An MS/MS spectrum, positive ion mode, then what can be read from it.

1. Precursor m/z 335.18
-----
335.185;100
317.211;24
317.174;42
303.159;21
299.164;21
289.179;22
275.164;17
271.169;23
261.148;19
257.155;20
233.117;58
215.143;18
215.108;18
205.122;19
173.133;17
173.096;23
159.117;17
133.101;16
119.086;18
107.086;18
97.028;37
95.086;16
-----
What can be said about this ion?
Likely calcium adduct ion: CaC14H33NO3S+. (p = 0.54). Observed at 8.0 min.

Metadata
Source given for the study: environmental samples
MS platform: Q Exactive
Preparation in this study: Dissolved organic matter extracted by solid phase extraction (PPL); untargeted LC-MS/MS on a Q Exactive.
Study design: Coral reef dissolved organic matter was extracted from incubation experiments in Hawaii and analysed by untargeted LC-MS/MS. The design likely compares incubations with different benthic organisms and water sources.
Extract: solid phase extraction PPL
Material: coral reef dissolved organic matter (PPL extract)
Setting: coral reef incubation experiment
Project: Coral reef DOM - REACTOME Hawaii 2017
